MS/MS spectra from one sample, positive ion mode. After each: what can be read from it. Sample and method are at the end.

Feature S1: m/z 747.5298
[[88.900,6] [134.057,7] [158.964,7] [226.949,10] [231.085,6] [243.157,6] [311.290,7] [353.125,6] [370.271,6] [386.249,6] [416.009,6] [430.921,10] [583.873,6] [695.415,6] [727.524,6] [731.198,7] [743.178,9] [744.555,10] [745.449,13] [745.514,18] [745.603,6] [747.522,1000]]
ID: Ion formula probably C38H76NaO12+. This ion alone may not settle the call. Observed at 574 s.

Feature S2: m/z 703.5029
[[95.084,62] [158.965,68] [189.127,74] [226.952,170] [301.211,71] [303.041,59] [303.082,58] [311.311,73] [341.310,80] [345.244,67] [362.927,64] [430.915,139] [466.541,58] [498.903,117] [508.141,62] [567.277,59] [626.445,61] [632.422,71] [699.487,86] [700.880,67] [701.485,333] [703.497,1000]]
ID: Ion formula probably C36H72NaO11+. This ion alone may not settle the call. Observed at 568 s.

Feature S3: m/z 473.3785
[[60.009,26] [91.060,21] [107.086,94] [C8H11+] [121.101,31] [135.117,27] [136.093,21] [137.135,20] [149.134,44] [150.092,24] [175.108,28] [177.166,22] [191.180,29] [192.183,20] [232.899,26] [233.227,272] [C17H29+] [234.234,72] [318.281,106] [C21H36NO+] [319.283,23] [346.275,1000] [C22H36NO2+] [347.278,248] [348.280,59]]
ID: Ion formula probably C29H49N2O3+. Observed at 499 s.

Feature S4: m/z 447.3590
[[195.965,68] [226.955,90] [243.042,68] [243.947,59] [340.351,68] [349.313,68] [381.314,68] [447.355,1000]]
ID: Composition C30H48NaO+; not identified further. This ion alone may not settle the call. Observed at 591 s.

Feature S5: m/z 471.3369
[[121.066,78] [C8H9O+] [133.086,218] [134.094,65] [165.091,120] [C10H13O2+] [167.106,54] [C10H15O2+] [177.113,235] [209.120,84] [227.131,41] [233.192,93] [C16H25O+] [253.143,74] [C14H21O4+] [259.212,40] [271.155,52] [C14H23O5+] [277.218,251] [C18H29O2+] [278.219,50] [321.241,84] [C20H33O3+] [322.249,46] [346.213,125] [359.208,1000] [C18H31O7+] [360.210,223] [468.319,49] [469.307,35] [471.333,536] [precursor]]
ID: Tentatively CC(C)(C)CC(C)(C)c1ccc(OCCOCCOCCOCCOCCOCCO)cc1 or a related isomer (C26H46O7, [M+H]+). Likely class: Benzene and substituted derivatives. Observed at 373 s.
Possible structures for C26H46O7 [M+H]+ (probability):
  35% CC(C)(C)CC(C)(C)c1ccc(OCCOCCOCCOCCOCCOCCO)cc1
  65% other

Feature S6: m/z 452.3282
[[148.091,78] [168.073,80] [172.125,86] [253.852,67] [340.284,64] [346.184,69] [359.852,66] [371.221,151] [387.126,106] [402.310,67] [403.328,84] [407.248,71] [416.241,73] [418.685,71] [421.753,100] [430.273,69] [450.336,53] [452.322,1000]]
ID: Ion formula probably C23H47KN3O3+. This ion alone may not settle the call. Observed at 470 s.

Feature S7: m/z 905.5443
[[111.120,65] [116.073,69] [180.102,151] [C10H14NO2+] [195.109,130] [C5H15N4O4+] [197.180,71] [198.112,134] [C10H16NO3+] [200.110,73] [213.123,410] [C10H17N2O3+] [254.915,65] [267.168,185] [295.163,87] [296.163,68] [339.243,65] [C22H31N2O+] [340.226,68] [364.220,68] [442.278,84] [539.323,239] [540.322,80] [564.937,72] [567.316,210] [568.325,84] [905.537,1000] [precursor]]
ID: Ion formula probably C49H73N6O10+. Observed at 380 s.
Possible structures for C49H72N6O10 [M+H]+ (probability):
  31% Pitiprolamide, CCCC1OC(=O)C2CCCN2C(=O)C(C(C)Cc2ccccc2)NC(=O)C2CCCN2C(=O)C2CCCN2C(=O)C(C(C)C)OC(=O)C2CCCN2C(=O)C(C(C)C)NC(=O)C1(C)C
  9% CCCC1OC(=O)C2CCCN2C(=O)C(C(C)Cc2ccccc2)N=C(O)C2CCN(C2)C(=O)C2CCCN2C(=O)C(C(C)C)OC(=O)C2CCCN2C(=O)C(C(C)C)N=C(O)C1(C)C
  9% CCCC1OC(=O)C2CCC(N2)C(=O)C(C(C)Cc2ccccc2)NC(=O)C2CCCN2C(=O)C2CCCN2C(=O)C(C(C)C)OC(=O)C2CCCN2C(=O)C(C(C)C)NC(=O)C1(C)C
  51% other

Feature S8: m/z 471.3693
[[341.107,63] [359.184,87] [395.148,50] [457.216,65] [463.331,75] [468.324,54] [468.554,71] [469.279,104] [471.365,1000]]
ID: Ion formula probably C27H51O6+. Observed at 542 s.

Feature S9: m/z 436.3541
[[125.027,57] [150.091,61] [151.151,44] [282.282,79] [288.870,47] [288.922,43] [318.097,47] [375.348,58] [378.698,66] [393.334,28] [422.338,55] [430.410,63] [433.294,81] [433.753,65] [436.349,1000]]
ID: Composition C23H47N3NaO3+; not identified further. This ion alone may not settle the call. Observed at 468 s.

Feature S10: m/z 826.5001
[[226.956,113] [288.156,93] [311.234,93] [324.928,84] [369.196,93] [393.331,82] [435.163,100] [517.294,84] [536.725,78] [544.848,108] [550.900,82] [617.119,87] [647.395,93] [703.253,97] [708.422,93] [771.827,84] [783.476,89] [808.470,87] [809.461,87] [C42H66N4NaO10+ (NH3 lost)] [823.379,102] [823.868,100] [826.494,1000] [precursor]]
ID: Ion formula probably C42H69N5NaO10+. This ion alone may not settle the call. Observed at 423 s.

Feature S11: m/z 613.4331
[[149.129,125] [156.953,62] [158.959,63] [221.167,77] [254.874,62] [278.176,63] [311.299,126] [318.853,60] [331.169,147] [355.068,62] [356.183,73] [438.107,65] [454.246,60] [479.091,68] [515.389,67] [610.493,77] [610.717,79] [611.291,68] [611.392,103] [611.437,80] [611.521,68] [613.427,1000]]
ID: Ion formula probably C32H62NaO9+. This ion alone may not settle the call. Observed at 580 s.

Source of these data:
Organism or sample type: Cyanobacteria
Mass spectrometer: maXis
Study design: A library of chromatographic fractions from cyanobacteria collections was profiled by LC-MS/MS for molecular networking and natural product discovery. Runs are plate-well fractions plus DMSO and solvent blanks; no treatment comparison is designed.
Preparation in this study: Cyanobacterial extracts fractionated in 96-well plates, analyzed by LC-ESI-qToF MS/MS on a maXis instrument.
Run details: method: LC-ESI-qToF MS/MS, maXis
Study: Cyanobacteria
MassIVE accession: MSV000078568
